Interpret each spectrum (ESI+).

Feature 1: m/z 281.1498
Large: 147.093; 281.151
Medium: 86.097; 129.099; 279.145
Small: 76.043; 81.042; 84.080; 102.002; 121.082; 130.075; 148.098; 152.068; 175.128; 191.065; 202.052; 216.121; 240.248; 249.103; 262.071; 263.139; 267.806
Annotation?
Ion formula C14H21N2O4+; adduct and structure open. This scan alone may not settle the call. Eluted at 2.0 min.

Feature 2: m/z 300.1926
Large: 86.097 [C5H12N+]; 114.066 [C4H8N3O+ (C10H18O3 lost)]; 116.072 [C5H10NO2+ (C9H16N2O2 lost)]; 129.101; 157.134 [C8H17N2O+ (C6H9NO3 lost)]; 185.129 [C9H17N2O2+ (C5H9NO2 lost)]; 227.182; 298.179; 300.193 [precursor]
Medium: 112.114; 139.081; 146.057 [C4H8N3O3+ (C10H18O lost)]; 147.081 [C10H11O+ (C4H15N3O3 lost)]; 158.118 [C8H16NO2+ (C6H10N2O2 lost)]; 167.098; 171.079 [C12H11O+ (C2H15N3O3 lost)]; 176.127; 184.080; 221.104; 229.074; 254.148 [C12H20N3O3+ (C2H6O lost)]; 255.104
Identity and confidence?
Likely formula C14H25N3O4 ([M+H]+, ion C14H26N3O4+). This scan alone may not settle the call. Confidence 0.82. Eluted at 2.0 min.
Chance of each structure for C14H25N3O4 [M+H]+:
Leu-Ala-Pro, CC(C)CC(N)C(=O)NC(C)C(=O)N1CCCC1C(=O)O: 0.12
Ala-Ile-Pro, CCC(C)C(NC(=O)C(C)N)C(=O)N1CCCC1C(=O)O: 0.11
Ile-Ala-Pro, CCC(C)C(N)C(=O)NC(C)C(=O)N1CCCC1C(=O)O: 0.09
Ala-Leu-Pro, CC(C)CC(NC(=O)C(C)N)C(=O)N1CCCC1C(=O)O: 0.06
not listed: 0.62

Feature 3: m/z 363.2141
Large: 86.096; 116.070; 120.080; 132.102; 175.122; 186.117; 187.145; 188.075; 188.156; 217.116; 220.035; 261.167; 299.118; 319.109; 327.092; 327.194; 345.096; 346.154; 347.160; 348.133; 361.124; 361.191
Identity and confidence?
Ion formula probably C16H31N2O7+. This scan alone may not settle the call. Much of the strong signal is not assigned to this ion. Eluted at 2.1 min.

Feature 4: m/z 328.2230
Large: 116.071 [C5H10NO2+]; 120.081 [C8H10N+]; 185.165 [C10H21N2O+ (C6H9NO3 lost)]; 213.161 [C11H21N2O2+ (C5H9NO2 lost)]; 280.165 [C14H22N3O3+ (C2H8O lost)]; 326.174
Medium: 86.095 [C5H12N+]; 132.044 [C8H6NO+ (C8H24N2O3 lost)]; 165.061; 187.143 [C9H19N2O2+ (C7H11NO2 lost)]; 214.157; 281.171; 282.030; 319.134
Small: 93.876; 110.069; 182.083; 201.076; 229.156 [C11H21N2O3+ (C5H9NO lost)]; 252.140; 309.146; 328.221 [precursor]
Best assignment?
Likely formula C16H29N3O4 ([M+H]+, ion C16H30N3O4+). This scan alone may not settle the call. Confidence 0.70. Eluted at 2.1 min.
Chance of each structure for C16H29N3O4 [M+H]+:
Leu-Val-Pro, CC(C)CC(N)C(=O)NC(C(=O)N1CCCC1C(=O)O)C(C)C: 0.11
Ile-Val-Pro, CCC(C)C(N)C(=O)NC(C(=O)N1CCCC1C(=O)O)C(C)C: 0.10
Val-Leu-Pro, CC(C)CC(NC(=O)C(N)C(C)C)C(=O)N1CCCC1C(=O)O: 0.09
Val-Ile-Pro, CCC(C)C(NC(=O)C(N)C(C)C)C(=O)N1CCCC1C(=O)O: 0.07
not listed: 0.63

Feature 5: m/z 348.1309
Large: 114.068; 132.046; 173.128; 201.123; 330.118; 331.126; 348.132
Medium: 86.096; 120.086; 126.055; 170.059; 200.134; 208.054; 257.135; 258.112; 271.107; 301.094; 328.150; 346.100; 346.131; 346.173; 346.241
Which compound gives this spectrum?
Small ions: 86.096 C5H12N+. Possible markers: 86.096 (leucine or isoleucine immonium). No confident formula. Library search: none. Eluted at 2.1 min.

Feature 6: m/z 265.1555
Large: 120.080 [C8H10N+ (C6H11NO3 lost)]; 121.083; 265.157 [precursor]
Medium: 84.080 [C5H10N+ (C9H11NO3 lost)]; 110.072; 112.050; 116.067; 118.087 [C5H12NO2+ (C9H9NO lost)]; 120.037; 127.042; 142.065 [C10H8N+ (C4H13NO3 lost)]; 148.068; 152.057; 154.087 [C8H12NO2+ (C6H9NO lost)]; 155.114; 156.082 [C11H10N+ (C3H11NO3 lost)]; 157.098 [C7H13N2O2+ (C7H8O lost)]; 175.853; 221.054; 233.101; 248.095; 263.137
Identity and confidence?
Likely formula C14H20N2O3 ([M+H]+, ion C14H21N2O3+). Confidence 0.84. Eluted at 2.0 min.
Chance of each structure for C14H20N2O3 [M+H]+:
Phenylalanylvaline, CC(C)C(NC(=O)C(N)Cc1ccccc1)C(=O)O: 0.14
not listed: 0.86

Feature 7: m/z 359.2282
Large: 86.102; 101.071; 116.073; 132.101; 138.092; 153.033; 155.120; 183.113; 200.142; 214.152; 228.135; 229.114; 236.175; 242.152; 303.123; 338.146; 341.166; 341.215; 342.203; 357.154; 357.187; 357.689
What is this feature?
Neutral losses: NH3 to 342.203. Small ions: 101.071 C4H9N2O+. No confident formula. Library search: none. Eluted at 2.1 min.

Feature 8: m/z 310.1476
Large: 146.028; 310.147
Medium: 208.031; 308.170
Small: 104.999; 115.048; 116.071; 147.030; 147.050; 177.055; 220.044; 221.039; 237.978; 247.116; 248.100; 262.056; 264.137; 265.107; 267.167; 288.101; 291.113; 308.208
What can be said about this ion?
Ion formula probably C16H24NO3S+. This scan alone may not settle the call. Eluted at 2.1 min.

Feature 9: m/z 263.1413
Large: 86.097 [C5H12N+ (C6H11NO3S lost)]; 120.081 [C8H10N+ (C3H13NO3S lost)]; 263.141 [precursor]
Medium: 104.056; 112.077 [C6H10NO+ (C5H13NO2S lost)]; 124.075 [C7H10NO+ (C4H13NO2S lost)]; 126.068; 129.102 [C6H13N2O+ (C5H10O2S lost)]; 130.054; 137.053; 158.126; 159.095 [C7H15N2S+ (C4H8O3 lost)]; 171.090; 188.064; 188.126; 210.113; 213.128; 216.070; 240.018; 244.106; 245.110; 247.081
Annotation?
Likely formula C11H22N2O3S ([M+H]+, ion C11H23N2O3S+). This scan alone may not settle the call. Confidence 0.78. Eluted at 2.0 min.

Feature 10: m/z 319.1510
Large: 277.130 [C13H17N4O3+ (CH2N2 lost)]; 278.134; 319.151 [precursor]
Medium: 86.096 [C5H12N+]; 116.075; 134.063; 180.077 [C8H10N3O2+ (C6H9N3O lost)]; 201.121; 231.076 [C12H11N2O3+ (C2H8N4 lost)]; 233.144; 259.117 [C13H15N4O2+ (CH4N2O lost)]; 284.124; 302.131; 308.172; 317.224
Small: 150.061; 172.157; 188.072 [C11H10NO2+ (C3H9N5O lost)]; 212.129; 218.162; 242.097; 302.083
Which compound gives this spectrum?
Ion formula probably C14H19N6O3+. This scan alone may not settle the call. Confidence 0.75. Eluted at 2.1 min.

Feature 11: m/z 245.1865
Large: 86.097 [C5H12N+ (C7H13NO3 lost)]; 162.055; 236.044; 245.187 [precursor]
Medium: 87.099; 132.102 [C6H14NO2+ (C6H11NO lost)]; 198.134; 220.029; 236.017; 238.038
Small: 121.065 [C8H9O+ (C4H16N2O2 lost)]; 129.106; 133.029; 134.067; 173.099; 192.033; 196.096; 201.074; 213.107; 216.037; 228.071; 228.160 [C12H22NO3+ (NH3 lost)]
Which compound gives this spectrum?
Likely formula C12H24N2O3 ([M+H]+, ion C12H25N2O3+). Confidence 0.84. Eluted at 2.0 min.

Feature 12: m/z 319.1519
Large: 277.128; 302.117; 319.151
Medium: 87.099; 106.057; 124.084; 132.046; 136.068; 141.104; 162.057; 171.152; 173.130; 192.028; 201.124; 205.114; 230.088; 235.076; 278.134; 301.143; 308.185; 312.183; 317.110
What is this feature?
Ion formula probably C14H19N6O3+. This scan alone may not settle the call. Eluted at 2.1 min.

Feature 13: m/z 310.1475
Large: 146.028 [C5H8NO2S+ (C11H16O lost)]; 310.148 [precursor]
Small: 86.097 [C5H12N+]; 100.021 [C4H6NS+]; 119.050 [C8H7O+ (C8H17NO2S lost)]; 137.049; 140.080; 146.064 [C6H12NOS+ (C10H12O2 lost)]; 147.024; 166.082; 169.134; 187.085; 205.067 [C12H13OS+ (C4H11NO2 lost)]; 221.140; 227.117; 256.174; 264.144 [C15H22NOS+ (CH2O2 lost)]; 282.031; 302.848; 308.084; 308.167; 308.198
What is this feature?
Likely formula C16H23NO3S ([M+H]+, ion C16H24NO3S+). This scan alone may not settle the call. Confidence 0.72. Eluted at 2.1 min.

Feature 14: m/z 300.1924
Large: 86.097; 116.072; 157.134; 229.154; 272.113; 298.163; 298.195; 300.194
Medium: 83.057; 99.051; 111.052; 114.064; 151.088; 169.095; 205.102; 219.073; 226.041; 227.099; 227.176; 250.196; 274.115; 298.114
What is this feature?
Ion formula probably C14H26N3O4+. Eluted at 2.0 min.

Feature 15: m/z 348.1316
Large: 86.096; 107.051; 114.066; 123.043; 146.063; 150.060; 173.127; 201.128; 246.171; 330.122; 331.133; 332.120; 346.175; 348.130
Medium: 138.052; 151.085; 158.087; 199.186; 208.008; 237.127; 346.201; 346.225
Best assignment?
Ion formula probably C14H22NO9+. The call may need more than this one scan. Eluted at 2.1 min.

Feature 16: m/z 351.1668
Large: 110.073; 114.067 [C4H8N3O+]; 120.081 [C8H10N+]; 166.086 [C9H12NO2+ (C7H11N3O3 lost)]; 168.079; 186.089; 333.009; 333.155 [C16H21N4O4+ (H2O lost)]; 349.145; 349.175; 351.164 [precursor]
Medium: 136.076 [C8H10NO+]; 156.078; 169.060 [C7H9N2O3+ (C9H14N2O2 lost)]; 190.054; 214.047 [C7H8N3O5+ (C9H15N lost)]; 223.107 [C11H15N2O3+ (C5H8N2O2 lost)]; 274.124; 306.162; 332.124; 334.143 [C16H20N3O5+ (NH3 lost)]; 336.155
Best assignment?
Ion formula probably C16H23N4O5+. Confidence 0.60. Eluted at 1.9 min.

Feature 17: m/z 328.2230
Large: 116.070 [C5H10NO2+]; 120.081 [C8H10N+]; 132.045 [C8H6NO+ (C8H24N2O3 lost)]; 185.165 [C10H21N2O+ (C6H9NO3 lost)]; 213.158; 280.165 [C14H22N3O3+ (C2H8O lost)]; 326.173
Medium: 86.098 [C5H12N+]; 123.044 [C7H7O2+]; 141.076; 147.117 [C11H15+ (C5H15N3O4 lost)]; 173.127; 185.106; 214.165; 226.035; 229.154 [C11H21N2O3+ (C5H9NO lost)]; 239.083; 244.102; 281.180; 309.098; 309.160; 326.134
What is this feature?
Ion formula probably C16H30N3O4+. Confidence 0.70. Eluted at 2.1 min.
Chance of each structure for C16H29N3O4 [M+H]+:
Ile-Val-Pro, CCC(C)C(N)C(=O)NC(C(=O)N1CCCC1C(=O)O)C(C)C: 0.14
Leu-Val-Pro, CC(C)CC(N)C(=O)NC(C(=O)N1CCCC1C(=O)O)C(C)C: 0.13
Val-Leu-Pro, CC(C)CC(NC(=O)C(N)C(C)C)C(=O)N1CCCC1C(=O)O: 0.10
Val-Ile-Pro, CCC(C)C(NC(=O)C(N)C(C)C)C(=O)N1CCCC1C(=O)O: 0.07
not listed: 0.56

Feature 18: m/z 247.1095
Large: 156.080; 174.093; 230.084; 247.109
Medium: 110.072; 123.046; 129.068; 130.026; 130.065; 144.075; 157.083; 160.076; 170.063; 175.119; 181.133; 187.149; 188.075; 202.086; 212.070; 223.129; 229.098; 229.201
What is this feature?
Ion formula probably C13H15N2O3+. Eluted at 2.0 min.

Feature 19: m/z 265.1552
Large: 166.086 [C9H12NO2+ (C5H9NO lost)]; 265.154 [precursor]
Medium: 120.080 [C8H10N+ (C6H11NO3 lost)]
Small: 86.094; 104.052; 105.054 [C4H9O3+ (C10H12N2 lost)]; 106.048; 116.076; 131.051; 147.113 [C6H15N2O2+ (C8H6O lost)]; 162.091 [C10H12NO+ (C4H9NO2 lost)]; 167.088; 190.029; 194.034; 219.152 [C13H19N2O+ (CH2O2 lost)]; 221.064; 239.220; 240.069; 241.103; 242.068; 248.128 [C14H18NO3+ (NH3 lost)]; 263.141
Annotation?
Likely formula C14H20N2O3 ([M+H]+, ion C14H21N2O3+). Confidence 0.82. Eluted at 2.1 min.
Chance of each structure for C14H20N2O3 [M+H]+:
2-(5-aminopentanoylamino)-3-phenylpropanoic acid, NCCCCC(=O)NC(Cc1ccccc1)C(=O)O: 0.29
2-[3-(ethylamino)propanoylamino]-3-phenylpropanoic acid, CCNCCC(=O)NC(Cc1ccccc1)C(=O)O: 0.08
2-(4-aminopentanoylamino)-3-phenylpropanoic acid, CC(N)CCC(=O)NC(Cc1ccccc1)C(=O)O: 0.07
2-(butan-2-ylcarbamoylamino)-3-phenylpropanoic acid, CCC(C)NC(=O)NC(Cc1ccccc1)C(=O)O: 0.04
not listed: 0.52

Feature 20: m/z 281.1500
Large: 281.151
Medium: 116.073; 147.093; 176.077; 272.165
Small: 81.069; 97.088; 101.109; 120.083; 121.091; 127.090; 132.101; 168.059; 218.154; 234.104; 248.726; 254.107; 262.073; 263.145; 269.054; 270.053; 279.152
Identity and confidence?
Ion formula C14H21N2O4+; adduct and structure open. This scan alone may not settle the call. Eluted at 1.9 min.

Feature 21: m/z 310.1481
Large: 146.027 [C5H8NO2S+ (C11H16O lost)]; 310.148 [precursor]
Medium: 308.160
Small: 76.025; 112.085; 126.094; 129.103; 147.048 [C6H11O2S+ (C10H13NO lost)]; 152.109; 162.057 [C9H8NO2+ (C7H16OS lost)]; 168.066 [C8H10NO3+ (C8H14S lost)]; 195.096; 197.094; 208.038; 234.116 [C10H20NO3S+ (C6H4 lost)]; 236.071; 256.172; 260.208; 292.163; 308.085; 308.112; 308.198
What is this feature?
Likely formula C16H23NO3S ([M+H]+, ion C16H24NO3S+). This scan alone may not settle the call. Confidence 0.72. Eluted at 2.1 min.

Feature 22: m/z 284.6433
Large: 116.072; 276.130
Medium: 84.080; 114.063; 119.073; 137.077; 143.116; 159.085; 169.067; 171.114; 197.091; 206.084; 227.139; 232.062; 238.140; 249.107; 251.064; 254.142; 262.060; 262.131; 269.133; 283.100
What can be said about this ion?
Small ions: 84.080 C5H10N+. No confident formula. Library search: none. Eluted at 2.1 min.

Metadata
Source: Mus musculus
Instrument: maXis
Preparation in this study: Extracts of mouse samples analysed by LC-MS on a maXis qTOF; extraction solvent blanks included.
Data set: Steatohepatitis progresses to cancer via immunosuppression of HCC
Keywords: HCC, NAFLD, NASH
